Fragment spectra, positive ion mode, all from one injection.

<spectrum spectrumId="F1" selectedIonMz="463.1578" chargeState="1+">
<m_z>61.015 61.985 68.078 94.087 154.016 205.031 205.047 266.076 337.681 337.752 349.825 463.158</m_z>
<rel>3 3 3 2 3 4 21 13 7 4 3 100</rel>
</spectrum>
Tentative composition C21H28NaO10+. Estimated probability 0.59. Retention time: 2.8 min.
Fragment ions: m/z 463.158 C21H28NaO10+ (precursor) | m/z 266.076 C11H15NaO6+• | m/z 205.047 C9H10NaO4+ | m/z 205.031 C5H10NaO7+

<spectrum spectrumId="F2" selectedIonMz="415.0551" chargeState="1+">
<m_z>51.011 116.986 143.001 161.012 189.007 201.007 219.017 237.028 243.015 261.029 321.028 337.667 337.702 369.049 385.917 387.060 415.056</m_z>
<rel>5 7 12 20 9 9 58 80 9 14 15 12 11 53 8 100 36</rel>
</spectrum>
Likely metal adduct ion. Estimated probability 0.83. Retention time: 2.8 min.

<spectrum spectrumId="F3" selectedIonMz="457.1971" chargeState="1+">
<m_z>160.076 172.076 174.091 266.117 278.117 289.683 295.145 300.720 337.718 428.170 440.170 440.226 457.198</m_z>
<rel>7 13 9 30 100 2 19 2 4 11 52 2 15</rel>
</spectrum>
Likely formula C24H28N2O7 ([M+H]+, ion C24H29N2O7+). Estimated probability 0.84. Retention time: 3.1 min.
Chance of each structure for C24H28N2O7 [M+H]+: COc1ccc2[nH]c3c(c2c1)CCNC3c1ccc(OC2OC(CO)C(O)C(O)C2O)cc1 (in silico): 0.19 | none of these: 0.81
Fragment ions: m/z 457.198 C24H29N2O7+ (precursor) | m/z 440.170 C24H26NO7+ | m/z 428.170 C23H26NO7+ | m/z 295.145 C18H19N2O2+ | m/z 278.117 C18H16NO2+ | m/z 266.117 C17H16NO2+ | m/z 174.091 C11H12NO+ | m/z 172.076 C11H10NO+ | m/z 160.076 C10H10NO+

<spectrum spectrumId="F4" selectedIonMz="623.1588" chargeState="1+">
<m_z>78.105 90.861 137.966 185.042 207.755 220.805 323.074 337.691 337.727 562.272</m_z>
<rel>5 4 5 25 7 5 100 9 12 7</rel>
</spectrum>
Tentative composition C26H32NaO16+. Estimated probability 0.68. Retention time: 3.1 min.
Fragment ions: m/z 323.074 C13H16NaO8+ | m/z 185.042 C6H10NaO5+

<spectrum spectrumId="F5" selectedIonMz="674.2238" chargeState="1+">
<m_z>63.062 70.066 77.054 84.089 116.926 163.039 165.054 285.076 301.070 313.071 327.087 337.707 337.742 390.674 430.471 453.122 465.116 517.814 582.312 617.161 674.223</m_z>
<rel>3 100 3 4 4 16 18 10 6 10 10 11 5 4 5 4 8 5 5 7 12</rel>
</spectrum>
By mass alone: 70.066 C4H8N+. Often a marker: 70.066 (proline immonium); isomers are possible. Ranked ion formulas (unconfirmed): C36H36NO12+ 0.20. Retention time: 3.3 min.

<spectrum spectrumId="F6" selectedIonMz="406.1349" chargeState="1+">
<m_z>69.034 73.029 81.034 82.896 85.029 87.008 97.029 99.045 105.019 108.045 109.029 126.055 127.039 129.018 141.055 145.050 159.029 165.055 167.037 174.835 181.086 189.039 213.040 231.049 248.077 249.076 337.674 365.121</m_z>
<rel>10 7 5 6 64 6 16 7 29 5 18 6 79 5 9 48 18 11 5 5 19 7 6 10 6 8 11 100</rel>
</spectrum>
Likely formula C16H20O11 ([M+NH4]+, ion C16H24NO11+). Estimated probability 0.94. Retention time: 3.4 min.
Chance of each structure for C16H20O11 [M+NH4]+: COc1cc(OC2OC(COC(=O)CC(=O)O)C(O)C(O)C2O)ccc1O (in silico): 0.13 | none of these: 0.87
Fragment ions: m/z 249.076 C13H13O5+ | m/z 248.077 C9H14NO7+ | m/z 231.049 C9H11O7+ | m/z 213.040 C9H9O6+ | m/z 189.039 C7H9O6+ | m/z 181.086 C10H13O3+ | m/z 165.055 C9H9O3+ | m/z 159.029 C6H7O5+ | m/z 145.050 C6H9O4+ | m/z 141.055 C7H9O3+ | m/z 129.018 C5H5O4+ | m/z 127.039 C6H7O3+ | m/z 109.029 C6H5O2+ | m/z 105.019 C3H5O4+ | m/z 99.045 C5H7O2+ | m/z 97.029 C5H5O2+ | m/z 87.008 C3H3O3+ | m/z 85.029 C4H5O2+ | m/z 81.034 C5H5O+ | m/z 73.029 C3H5O2+ | m/z 69.034 C4H5O+

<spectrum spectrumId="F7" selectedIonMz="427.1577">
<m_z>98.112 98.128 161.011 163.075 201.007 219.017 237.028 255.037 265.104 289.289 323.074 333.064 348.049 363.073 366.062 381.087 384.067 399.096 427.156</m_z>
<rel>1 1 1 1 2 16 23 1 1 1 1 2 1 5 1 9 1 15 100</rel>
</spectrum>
Tentative composition C18H28NaO10+. A better scan would help confirm this. Retention time: 3.4 min.

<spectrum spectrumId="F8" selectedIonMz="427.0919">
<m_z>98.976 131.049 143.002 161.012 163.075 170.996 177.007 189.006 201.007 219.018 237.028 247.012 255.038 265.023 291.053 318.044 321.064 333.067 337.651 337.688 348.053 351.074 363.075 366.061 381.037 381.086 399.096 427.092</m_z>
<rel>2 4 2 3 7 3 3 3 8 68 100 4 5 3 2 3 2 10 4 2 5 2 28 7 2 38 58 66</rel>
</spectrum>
Likely metal adduct ion. Estimated probability 0.66. Retention time: 3.4 min.

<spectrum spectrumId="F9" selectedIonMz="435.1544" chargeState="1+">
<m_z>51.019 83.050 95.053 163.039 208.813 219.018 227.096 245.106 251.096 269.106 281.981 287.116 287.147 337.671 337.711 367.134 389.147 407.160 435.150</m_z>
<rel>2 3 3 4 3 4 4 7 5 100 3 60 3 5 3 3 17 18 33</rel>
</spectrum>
Likely metal adduct ion. Estimated probability 0.74. Retention time: 3.5 min.

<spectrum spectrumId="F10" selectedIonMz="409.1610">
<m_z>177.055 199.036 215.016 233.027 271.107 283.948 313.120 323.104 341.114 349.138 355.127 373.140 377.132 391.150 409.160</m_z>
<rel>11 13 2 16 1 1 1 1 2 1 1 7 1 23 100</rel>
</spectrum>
Likely formula C19H24N2O8 ([M+H]+, ion C19H25N2O8+). A better scan would help confirm this. Estimated probability 0.87. Retention time: 3.6 min.
Fragment ions: m/z 409.160 C19H25N2O8+ (precursor) | m/z 391.150 C19H23N2O7+ | m/z 373.140 C19H21N2O6+ | m/z 349.138 C17H21N2O6+ | m/z 341.114 C18H17N2O5+ | m/z 313.120 C17H17N2O4+ | m/z 177.055 C10H9O3+

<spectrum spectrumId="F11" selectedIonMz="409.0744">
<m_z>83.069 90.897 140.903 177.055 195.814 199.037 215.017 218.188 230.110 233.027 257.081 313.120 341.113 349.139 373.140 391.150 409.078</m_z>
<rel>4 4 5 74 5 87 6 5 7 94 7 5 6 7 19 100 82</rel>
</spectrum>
Tentative composition C16H18NaO11+. Estimated probability 0.61. Retention time: 3.6 min.
Chance of each structure for C16H18O11 [M+Na]+: O-Feruloylgalactaric acid, COc1cc(C=CC(=O)OC(C(=O)O)C(O)C(O)C(O)C(=O)O)ccc1O: 0.30 | none of these: 0.70
Fragment ions: m/z 409.078 C16H18NaO11+ (precursor) | m/z 257.081 C15H13O4+ | m/z 233.027 C6H10NaO8+ | m/z 215.017 C6H8NaO7+ | m/z 199.037 C10H8NaO3+ | m/z 177.055 C10H9O3+

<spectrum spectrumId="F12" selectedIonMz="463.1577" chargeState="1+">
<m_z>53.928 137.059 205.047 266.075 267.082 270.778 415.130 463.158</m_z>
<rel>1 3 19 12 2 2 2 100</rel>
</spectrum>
[M+Na]+ of C21H28O10; best candidate, uncertain: COc1cc(C(O)C(CO)Oc2c(OC)cc(C(O)C(O)CO)cc2OC)ccc1O. Estimated probability 0.60. Retention time: 3.6 min.
Chance of each structure for C21H28O10 [M+Na]+: COc1cc(C(O)C(CO)Oc2c(OC)cc(C(O)C(O)CO)cc2OC)ccc1O: 0.60 | none of these: 0.40
Fragment ions: m/z 463.158 C21H28NaO10+ (precursor) | m/z 266.075 C11H15NaO6+• | m/z 205.047 C9H10NaO4+

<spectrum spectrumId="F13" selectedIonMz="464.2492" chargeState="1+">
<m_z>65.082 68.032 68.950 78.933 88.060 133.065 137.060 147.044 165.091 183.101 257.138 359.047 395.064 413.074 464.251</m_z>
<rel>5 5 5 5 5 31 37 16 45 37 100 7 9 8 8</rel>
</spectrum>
Likely formula C21H34O10 ([M+NH4]+, ion C21H38NO10+). Estimated probability 0.78. Retention time: 3.6 min.
Fragment ions: m/z 464.251 C21H38NO10+ (precursor) | m/z 257.138 C13H21O5+ | m/z 183.101 C10H15O3+ | m/z 165.091 C10H13O2+ | m/z 147.044 C9H7O2+ | m/z 133.065 C9H9O+

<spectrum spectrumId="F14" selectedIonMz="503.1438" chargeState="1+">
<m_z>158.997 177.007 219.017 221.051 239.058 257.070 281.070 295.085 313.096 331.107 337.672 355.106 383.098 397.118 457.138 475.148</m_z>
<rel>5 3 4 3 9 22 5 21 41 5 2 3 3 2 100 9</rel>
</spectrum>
Neutral losses: CH2O2 to 457.138. Ranked ion formulas (unconfirmed): C19H27N4O10S+ 0.15. Retention time: 3.6 min.

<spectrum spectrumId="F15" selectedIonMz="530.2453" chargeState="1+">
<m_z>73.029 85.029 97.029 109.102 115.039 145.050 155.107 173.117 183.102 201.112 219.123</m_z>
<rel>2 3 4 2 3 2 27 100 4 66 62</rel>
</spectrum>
Likely formula C21H36O14 ([M+NH4]+, ion C21H40NO14+). A better scan would help confirm this. Estimated probability 0.86. Retention time: 3.8 min.
Fragment ions: m/z 219.123 C10H19O5+ | m/z 201.112 C10H17O4+ | m/z 183.102 C10H15O3+ | m/z 173.117 C9H17O3+ | m/z 155.107 C9H15O2+ | m/z 97.029 C5H5O2+

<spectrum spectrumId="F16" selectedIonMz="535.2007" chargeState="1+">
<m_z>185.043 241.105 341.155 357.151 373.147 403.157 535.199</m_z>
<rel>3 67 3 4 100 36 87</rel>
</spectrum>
Tentative composition C21H36NaO14+. A better scan would help confirm this. Estimated probability 0.81. Retention time: 3.8 min.
Fragment ions: m/z 535.199 C21H36NaO14+ (precursor) | m/z 403.157 C16H28NaO10+ | m/z 373.147 C15H26NaO9+ | m/z 241.105 C10H18NaO5+

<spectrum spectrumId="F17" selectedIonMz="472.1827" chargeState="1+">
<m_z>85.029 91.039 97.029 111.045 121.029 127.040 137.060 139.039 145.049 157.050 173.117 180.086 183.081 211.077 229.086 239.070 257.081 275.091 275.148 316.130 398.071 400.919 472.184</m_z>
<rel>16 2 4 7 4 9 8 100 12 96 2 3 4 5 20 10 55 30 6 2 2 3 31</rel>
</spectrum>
By mass alone: 127.040 C6H7O3+, 111.045 C6H7O2+, 85.029 C4H5O2+. Ranked ion formulas (unconfirmed): C21H30NO11+ 0.42. Retention time: 3.8 min.

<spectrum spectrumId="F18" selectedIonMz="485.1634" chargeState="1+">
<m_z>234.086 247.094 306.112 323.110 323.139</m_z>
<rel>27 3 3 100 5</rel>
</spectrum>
Tentative composition C20H30NaO12+. Another ion of the same compound would help confirm this. Estimated probability 0.55. Retention time: 3.9 min.
Fragment ions: m/z 323.110 C14H20NaO7+ | m/z 234.086 C11H15NaO4+•

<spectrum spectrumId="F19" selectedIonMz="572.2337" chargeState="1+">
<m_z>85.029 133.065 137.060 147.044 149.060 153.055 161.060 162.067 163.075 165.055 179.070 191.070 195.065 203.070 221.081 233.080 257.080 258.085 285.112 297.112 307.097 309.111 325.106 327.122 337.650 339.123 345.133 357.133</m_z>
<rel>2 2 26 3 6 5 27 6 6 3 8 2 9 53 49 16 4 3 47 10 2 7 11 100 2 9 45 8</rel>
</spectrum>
Likely formula C26H34O13 ([M+NH4]+, ion C26H38NO13+). Estimated probability 1.00. Retention time: 3.9 min.
Fragment ions: m/z 345.133 C19H21O6+ | m/z 309.111 C19H17O4+ | m/z 297.112 C18H17O4+ | m/z 285.112 C17H17O4+ | m/z 233.080 C13H13O4+ | m/z 221.081 C12H13O4+ | m/z 203.070 C12H11O3+ | m/z 195.065 C10H11O4+ | m/z 179.070 C10H11O3+ | m/z 163.075 C10H11O2+ | m/z 161.060 C10H9O2+ | m/z 153.055 C8H9O3+ | m/z 149.060 C9H9O2+

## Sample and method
Organism or sample type: Illicium verum
Mass spectrometer: Orbitrap Fusion
Study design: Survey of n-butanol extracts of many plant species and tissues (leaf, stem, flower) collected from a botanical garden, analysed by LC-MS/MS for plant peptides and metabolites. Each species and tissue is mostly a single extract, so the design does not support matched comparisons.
Setting: botanical garden, adult live plants
Material: leaf
Title: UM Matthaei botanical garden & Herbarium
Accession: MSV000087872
